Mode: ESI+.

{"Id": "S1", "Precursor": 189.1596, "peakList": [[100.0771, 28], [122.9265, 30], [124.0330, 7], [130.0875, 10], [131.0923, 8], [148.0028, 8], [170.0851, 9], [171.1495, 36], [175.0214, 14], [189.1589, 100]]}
Tentative composition C9H21N2O2+. Elutes at 0.3 min.

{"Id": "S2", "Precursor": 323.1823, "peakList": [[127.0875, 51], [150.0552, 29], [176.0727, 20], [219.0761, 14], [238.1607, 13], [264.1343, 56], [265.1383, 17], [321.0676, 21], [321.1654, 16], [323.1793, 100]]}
No confident formula. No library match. Elutes at 0.6 min.

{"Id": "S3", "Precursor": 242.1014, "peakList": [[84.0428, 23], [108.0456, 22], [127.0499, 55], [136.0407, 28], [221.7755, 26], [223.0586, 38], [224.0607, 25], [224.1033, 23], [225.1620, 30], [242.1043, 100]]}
No confident formula. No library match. Elutes at 0.7 min.

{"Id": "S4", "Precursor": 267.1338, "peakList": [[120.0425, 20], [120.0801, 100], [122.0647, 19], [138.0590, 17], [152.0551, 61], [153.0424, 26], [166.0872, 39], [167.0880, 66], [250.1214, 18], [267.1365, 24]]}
Tentative composition C13H19N2O4+. Elutes at 0.8 min.

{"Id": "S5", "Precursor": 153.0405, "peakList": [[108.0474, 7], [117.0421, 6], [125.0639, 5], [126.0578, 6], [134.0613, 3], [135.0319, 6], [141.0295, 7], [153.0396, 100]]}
Composition C5H5N4O2+; not identified further. This scan alone may not settle the call. Elutes at 0.9 min.

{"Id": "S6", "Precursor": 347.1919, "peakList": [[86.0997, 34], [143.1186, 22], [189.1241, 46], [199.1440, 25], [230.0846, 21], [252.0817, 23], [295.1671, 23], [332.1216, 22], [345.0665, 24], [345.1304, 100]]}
Tentative composition C14H27N4O6+. The call may need more than this one scan. Some main peaks are unassigned, so the spectrum may be mixed. Elutes at 1.1 min.

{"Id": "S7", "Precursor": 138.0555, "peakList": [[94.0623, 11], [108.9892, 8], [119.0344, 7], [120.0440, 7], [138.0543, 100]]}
Tentative composition C7H8NO2+. Elutes at 1.3 min.

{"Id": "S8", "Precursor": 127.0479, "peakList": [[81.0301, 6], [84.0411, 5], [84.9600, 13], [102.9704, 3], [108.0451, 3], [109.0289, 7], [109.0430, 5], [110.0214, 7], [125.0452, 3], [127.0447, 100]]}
Mass differences fit NH3 to 110.0214, HNCO to 84.0411. No confident formula. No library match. Elutes at 1.4 min.

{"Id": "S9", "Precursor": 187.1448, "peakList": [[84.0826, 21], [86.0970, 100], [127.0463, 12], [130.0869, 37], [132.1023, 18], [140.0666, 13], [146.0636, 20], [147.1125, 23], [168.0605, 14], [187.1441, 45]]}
Tentative composition C9H19N2O2+. May be an in-source fragment. Estimated probability 0.87. Elutes at 1.5 min.
Peaks: 187.1441 C9H19N2O2+ precursor; 147.1125 C6H15N2O2+ loss of C3H4; 132.1023 C6H14NO2+ loss of C3H5N; 130.0869 C6H12NO2+ loss of C3H7N; 86.0970 C5H12N+

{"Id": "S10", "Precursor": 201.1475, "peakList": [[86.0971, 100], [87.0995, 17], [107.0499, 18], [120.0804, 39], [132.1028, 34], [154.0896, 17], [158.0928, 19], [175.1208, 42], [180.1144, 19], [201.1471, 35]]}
No confident formula. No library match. Elutes at 1.5 min.

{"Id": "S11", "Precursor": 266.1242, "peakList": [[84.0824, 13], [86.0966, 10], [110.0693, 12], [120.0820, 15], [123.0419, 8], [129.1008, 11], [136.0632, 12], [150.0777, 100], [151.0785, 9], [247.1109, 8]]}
C11H16N5O3+; most likely C11H15N5O3 as [M+H]+. No structure assigned. This scan alone may not settle the call. Estimated probability 0.77. Elutes at 1.6 min.
Peaks: 150.0777 C6H8N5+; 136.0632 C7H8N2O+•; 86.0966 C5H12N+

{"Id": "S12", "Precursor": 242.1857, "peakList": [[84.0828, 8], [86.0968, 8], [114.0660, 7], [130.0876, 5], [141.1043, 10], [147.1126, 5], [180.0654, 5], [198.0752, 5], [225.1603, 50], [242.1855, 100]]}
Tentative composition C12H24N3O2+. Estimated probability 0.74. Elutes at 1.6 min.
Peaks: 242.1855 C12H24N3O2+ precursor; 225.1603 C12H21N2O2+ loss of NH3; 147.1126 C6H15N2O2+ loss of C6H9N; 114.0660 C4H8N3O+; 86.0968 C5H12N+

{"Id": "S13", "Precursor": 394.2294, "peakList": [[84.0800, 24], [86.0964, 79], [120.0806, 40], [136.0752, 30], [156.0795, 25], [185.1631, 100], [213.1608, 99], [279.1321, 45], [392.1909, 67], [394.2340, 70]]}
Low-mass fragments fit 120.0806 C8H10N+, 86.0964 C5H12N+. No confident formula. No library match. Elutes at 2.1 min.

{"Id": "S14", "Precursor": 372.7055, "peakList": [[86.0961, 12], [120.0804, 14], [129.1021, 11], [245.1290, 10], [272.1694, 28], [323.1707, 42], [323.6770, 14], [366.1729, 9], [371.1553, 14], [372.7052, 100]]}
Low-mass fragments fit 129.1021 C6H13N2O+, 120.0804 C8H10N+, 86.0961 C5H12N+. No confident formula. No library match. Elutes at 2.1 min.

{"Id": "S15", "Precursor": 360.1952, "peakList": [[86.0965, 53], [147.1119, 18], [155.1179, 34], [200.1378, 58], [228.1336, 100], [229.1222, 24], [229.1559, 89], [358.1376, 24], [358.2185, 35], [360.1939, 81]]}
Low-mass fragments fit 155.1179 C8H15N2O+, 86.0965 C5H12N+. No confident formula. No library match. Elutes at 2.3 min.

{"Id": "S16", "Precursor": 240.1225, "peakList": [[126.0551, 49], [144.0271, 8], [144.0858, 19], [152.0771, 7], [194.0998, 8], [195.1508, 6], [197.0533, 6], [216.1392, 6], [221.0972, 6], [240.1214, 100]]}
Low-mass fragments fit 126.0551 C6H8NO2+. No confident formula. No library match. Elutes at 2.3 min.

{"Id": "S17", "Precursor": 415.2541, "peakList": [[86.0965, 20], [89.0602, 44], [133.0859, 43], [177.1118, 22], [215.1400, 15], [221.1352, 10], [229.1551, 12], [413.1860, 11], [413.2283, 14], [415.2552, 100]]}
Low-mass fragments fit 133.0859 C6H13O3+, 89.0602 C4H9O2+, 86.0965 C5H12N+. No confident formula. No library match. Elutes at 2.3 min.

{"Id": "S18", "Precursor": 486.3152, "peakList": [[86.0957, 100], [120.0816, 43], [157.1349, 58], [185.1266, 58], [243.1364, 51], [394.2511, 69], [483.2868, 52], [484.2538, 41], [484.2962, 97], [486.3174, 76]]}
Low-mass fragments fit 86.0957 C5H12N+. No confident formula. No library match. Elutes at 2.9 min.

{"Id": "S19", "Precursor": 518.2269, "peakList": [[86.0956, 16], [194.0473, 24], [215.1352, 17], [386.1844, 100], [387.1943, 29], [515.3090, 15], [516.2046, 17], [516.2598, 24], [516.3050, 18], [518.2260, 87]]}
Mass differences fit C5H8O4 to 386.1844. No confident formula. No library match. Elutes at 3.0 min.

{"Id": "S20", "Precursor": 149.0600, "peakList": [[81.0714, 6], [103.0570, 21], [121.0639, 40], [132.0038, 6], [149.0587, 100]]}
Tentative composition C9H9O2+. Estimated probability 0.79. Elutes at 3.0 min.
Peaks: 149.0587 C9H9O2+ precursor; 121.0639 C8H9O+ loss of CO

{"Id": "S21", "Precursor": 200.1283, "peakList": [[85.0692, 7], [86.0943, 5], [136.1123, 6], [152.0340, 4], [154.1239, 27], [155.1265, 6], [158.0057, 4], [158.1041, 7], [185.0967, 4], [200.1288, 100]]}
Tentative composition C10H18NO3+. Elutes at 3.0 min.

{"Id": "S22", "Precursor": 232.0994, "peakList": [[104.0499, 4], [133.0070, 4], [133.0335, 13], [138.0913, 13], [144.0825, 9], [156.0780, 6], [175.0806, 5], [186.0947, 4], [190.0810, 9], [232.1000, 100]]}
Mass differences fit CH2O2 to 186.0947. Low-mass fragments fit 138.0913 C8H12NO+. No confident formula. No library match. Elutes at 3.1 min.

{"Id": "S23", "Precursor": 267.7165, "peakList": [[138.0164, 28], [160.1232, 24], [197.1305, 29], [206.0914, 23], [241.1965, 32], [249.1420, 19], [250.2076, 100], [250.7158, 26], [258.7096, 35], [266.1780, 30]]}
No confident formula. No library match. Elutes at 3.2 min.

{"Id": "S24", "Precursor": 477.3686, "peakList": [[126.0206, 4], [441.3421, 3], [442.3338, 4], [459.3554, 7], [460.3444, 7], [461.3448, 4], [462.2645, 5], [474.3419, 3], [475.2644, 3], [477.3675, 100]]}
Composition C28H49N2O4+; not identified further. Elutes at 3.7 min.

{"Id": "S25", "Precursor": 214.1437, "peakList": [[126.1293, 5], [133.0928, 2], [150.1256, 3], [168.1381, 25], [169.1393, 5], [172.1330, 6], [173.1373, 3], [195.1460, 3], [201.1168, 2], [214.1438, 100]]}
C11H20NO3+; most likely C11H19NO3 as [M+H]+. No structure assigned. Class: Carboxylic acids and derivatives. Estimated probability 0.76. Elutes at 3.8 min.
Peaks: 214.1438 C11H20NO3+ precursor; 172.1330 C9H18NO2+ loss of C2H2O; 168.1381 C10H18NO+ loss of CH2O2

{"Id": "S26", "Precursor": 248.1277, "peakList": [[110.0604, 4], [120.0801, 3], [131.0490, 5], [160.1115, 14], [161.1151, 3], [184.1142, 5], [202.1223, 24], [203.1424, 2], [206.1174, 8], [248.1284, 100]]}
C14H18NO3+; most likely C14H17NO3 as [M+H]+. No structure assigned. Class: Carboxylic acids and derivatives. Estimated probability 0.84. Elutes at 3.9 min.
Peaks: 248.1284 C14H18NO3+ precursor; 206.1174 C12H16NO2+ loss of C2H2O; 202.1223 C13H16NO+ loss of CH2O2; 160.1115 C11H14N+ loss of C3H4O3; 131.0490 C9H7O+; 120.0801 C8H10N+; 110.0604 C6H8NO+

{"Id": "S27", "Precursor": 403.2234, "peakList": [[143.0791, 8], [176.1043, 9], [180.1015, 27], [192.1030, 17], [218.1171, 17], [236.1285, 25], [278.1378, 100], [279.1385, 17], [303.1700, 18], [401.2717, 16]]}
Tentative composition C22H31N2O5+. Estimated probability 0.69. Elutes at 3.9 min.
Peaks: 303.1700 C17H23N2O3+; 278.1378 C15H20NO4+; 236.1285 C13H18NO3+; 218.1171 C13H16NO2+; 180.1015 C10H14NO2+

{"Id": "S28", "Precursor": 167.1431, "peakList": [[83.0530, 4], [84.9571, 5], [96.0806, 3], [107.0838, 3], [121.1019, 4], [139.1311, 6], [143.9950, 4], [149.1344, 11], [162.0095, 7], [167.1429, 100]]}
Tentative composition C11H19O+. Elutes at 4.5 min.

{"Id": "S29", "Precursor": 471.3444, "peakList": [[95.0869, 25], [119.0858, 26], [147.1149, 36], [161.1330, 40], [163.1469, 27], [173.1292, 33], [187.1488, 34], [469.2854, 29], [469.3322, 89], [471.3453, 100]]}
Composition C30H47O4+; not identified further. This scan alone may not settle the call. Elutes at 4.6 min.

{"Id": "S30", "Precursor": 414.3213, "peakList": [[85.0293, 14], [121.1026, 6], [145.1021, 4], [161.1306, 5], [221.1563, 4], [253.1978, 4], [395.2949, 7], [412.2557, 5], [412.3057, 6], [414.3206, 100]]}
Tentative composition C23H44NO5+. This scan alone may not settle the call. Elutes at 5.1 min.

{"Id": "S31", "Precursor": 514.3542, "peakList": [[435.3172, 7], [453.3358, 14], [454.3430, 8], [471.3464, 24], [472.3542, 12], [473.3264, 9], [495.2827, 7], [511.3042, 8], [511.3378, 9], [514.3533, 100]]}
No confident formula. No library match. Elutes at 5.7 min.

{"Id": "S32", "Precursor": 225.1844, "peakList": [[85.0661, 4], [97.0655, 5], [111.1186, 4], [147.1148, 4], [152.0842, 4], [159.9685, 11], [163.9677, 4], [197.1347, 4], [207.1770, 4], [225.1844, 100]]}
Tentative composition C14H25O2+. Elutes at 6.0 min.

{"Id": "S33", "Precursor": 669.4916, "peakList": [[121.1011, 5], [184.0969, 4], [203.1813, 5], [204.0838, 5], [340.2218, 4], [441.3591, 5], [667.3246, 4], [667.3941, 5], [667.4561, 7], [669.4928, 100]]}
Tentative composition C36H70NaO9+. This ion alone may not settle the call. Elutes at 6.6 min.

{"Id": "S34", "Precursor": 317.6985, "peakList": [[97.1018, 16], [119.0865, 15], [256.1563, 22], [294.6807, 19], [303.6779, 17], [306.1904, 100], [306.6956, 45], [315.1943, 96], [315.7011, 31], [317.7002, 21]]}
Low-mass fragments fit 97.1018 C7H13+. No confident formula. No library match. Elutes at 7.7 min.

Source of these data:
Mass spectrometer: maXis
Study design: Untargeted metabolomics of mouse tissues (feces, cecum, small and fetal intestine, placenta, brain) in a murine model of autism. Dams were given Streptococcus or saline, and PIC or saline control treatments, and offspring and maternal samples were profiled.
Sample metadata: run type: pooled QC
Title: CalTech murine model autism study
